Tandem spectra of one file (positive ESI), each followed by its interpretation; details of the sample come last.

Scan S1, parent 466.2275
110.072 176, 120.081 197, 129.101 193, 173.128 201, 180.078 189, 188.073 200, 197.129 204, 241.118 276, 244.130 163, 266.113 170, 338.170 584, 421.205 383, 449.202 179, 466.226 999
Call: Precursor loses NH3 to 449.202, CH3NO to 421.205. It comes off at 2.2 min.

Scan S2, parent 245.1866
84.044 171 [C4H6NO+ (C8H19NO2 lost)], 84.082 359 [C5H10N+ (C7H15NO3 lost)], 86.097 352 [C5H12N+ (C7H13NO3 lost)], 91.053 233 [C7H7+ (C5H18N2O3 lost)], 103.055 193 [C8H7+ (C4H18N2O3 lost)], 115.053 166 [C9H7+ (C3H18N2O3 lost)], 116.069 157 [C5H10NO2+ (C7H15NO lost)], 119.053 161, 120.081 999 [C8H10N+ (C4H15NO3 lost)], 130.064 202 [C9H8N+ (C3H17NO3 lost)], 156.083 179, 182.042 194, 188.072 167, 230.048 193
Call: Likely formula C12H24N2O3 ([M+H]+, ion C12H25N2O3+). Likely class: Carboxylic acids and derivatives. This scan alone may not settle the call. (p = 0.91). It comes off at 2.2 min.

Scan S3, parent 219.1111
107.048 37, 110.072 56, 115.054 38, 116.056 38, 117.069 73 [C9H9+ (C3H6N2O2 lost)], 120.051 57, 128.053 43, 130.064 78 [C9H8N+ (C3H7NO2 lost)], 132.081 51 [C9H10N+ (C3H5NO2 lost)], 143.073 224, 144.081 999 [C10H10N+ (C2H5NO2 lost)], 145.085 289, 146.061 80 [C9H8NO+ (C3H7NO lost)], 155.064 58
Call: Likely formula C12H14N2O2 ([M+H]+, ion C12H15N2O2+). This scan alone may not settle the call. (p = 0.70). It comes off at 2.3 min.

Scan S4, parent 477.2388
101.070 45 [C4H9N2O+], 124.039 45 [C6H6NO2+], 144.082 73 [C10H10N+], 150.055 335 [C8H8NO2+], 151.063 389, 152.067 55, 157.098 213 [C7H13N2O2+], 168.066 175 [C8H10NO3+], 214.054 342 [C9H12NO3S+], 217.099 50, 217.118 79 [C9H17N2O4+], 229.155 999 [C11H21N2O3+], 230.158 135, 249.091 149
Call: Likely formula C20H36N4O7S ([M+H]+, ion C20H37N4O7S+). (p = 0.90). It comes off at 2.4 min.
Chance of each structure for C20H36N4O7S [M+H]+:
  CCC(C)C(NC(=O)C1CCCN1C(=O)C(CCS(C)=O)NC(=O)C(N)C(C)O)C(=O)O (in silico), p=0.08
  CC(C)CC(NC(=O)C1CCCN1C(=O)C(CCS(C)=O)NC(=O)C(N)C(C)O)C(=O)O (in silico), p=0.03
  something else, p=0.89

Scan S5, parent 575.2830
120.081 266 [C8H10N+], 195.114 132 [C10H15N2O2+], 217.081 159, 217.134 663 [C13H17N2O+], 218.136 142, 226.120 286 [C10H16N3O3+], 227.103 264, 244.129 267 [C10H18N3O4+], 245.129 482 [C14H17N2O2+], 246.129 197 [C18H16N+], 331.160 488, 428.215 999, 429.216 194, 575.281 341 [C27H39N6O8+ (precursor)]
Call: [M+H]+ of C27H38N6O8; probably NC(=O)CCC(NC(=O)C1CCCN1C(=O)C1CCCN1C(=O)C(N)Cc1ccccc1)C(=O)NC(CO)C(=O)O or a near isomer. (p = 0.74). It comes off at 2.2 min.
Chance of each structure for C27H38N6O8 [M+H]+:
  NC(=O)CCC(NC(=O)C1CCCN1C(=O)C1CCCN1C(=O)C(N)Cc1ccccc1)C(=O)NC(CO)C(=O)O, p=0.74
  something else, p=0.26

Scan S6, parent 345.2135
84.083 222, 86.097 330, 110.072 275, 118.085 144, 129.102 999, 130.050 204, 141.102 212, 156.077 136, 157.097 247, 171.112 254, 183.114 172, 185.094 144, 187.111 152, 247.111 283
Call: Ranked ion formulas (unconfirmed): C15H29N4O5+ (score 0.08, explains 85%). Fragments with one fitting formula: 118.085 C5H12NO2+, 86.097 C5H12N+. It comes off at 2.2 min.

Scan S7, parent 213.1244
81.046 111 [C4H5N2+ (C6H12O3 lost)], 84.081 222 [C5H10N+ (C5H7NO3 lost)], 84.094 130, 93.046 262 [C5H5N2+ (C5H12O3 lost)], 95.061 144 [C5H7N2+ (C5H10O3 lost)], 96.080 147 [C6H10N+ (C4H7NO3 lost)], 98.058 145, 110.072 999, 120.082 172 [C8H10N+ (C2H7NO3 lost)], 129.100 142, 130.069 210, 154.074 132, 156.077 124, 170.060 173
Call: Best ion formula, uncertain: C10H17N2O3+. Possibly formed in the source. (p = 0.55). It comes off at 2.4 min.

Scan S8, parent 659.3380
132.077 257 [C4H10N3O2+], 171.114 384 [C8H15N2O2+], 226.083 298, 243.110 765, 258.109 405, 259.094 300, 271.139 246, 276.120 396, 314.099 244, 355.126 380, 373.135 483, 384.226 479, 390.163 539, 659.338 999 [C27H47N8O11+ (precursor)]
Call: Likely formula C27H46N8O11 ([M+H]+, ion C27H47N8O11+). (p = 0.89). It comes off at 2.4 min.
Chance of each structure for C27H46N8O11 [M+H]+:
  CCC(C)C(N)C(=O)NCC(=O)NC(C(=O)NC(CC(N)=O)C(=O)NC(CCC(N)=O)C(=O)NC(CCC(=O)O)C(=O)O)C(C)C (in silico), p=0.16
  something else, p=0.84

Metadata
Source given for the study: environmental samples
Instrument: maXis
Preparation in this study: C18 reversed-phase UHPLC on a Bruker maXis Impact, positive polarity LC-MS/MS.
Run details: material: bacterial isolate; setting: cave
Project: Cave Bacteria Metabolic Profiling
Repository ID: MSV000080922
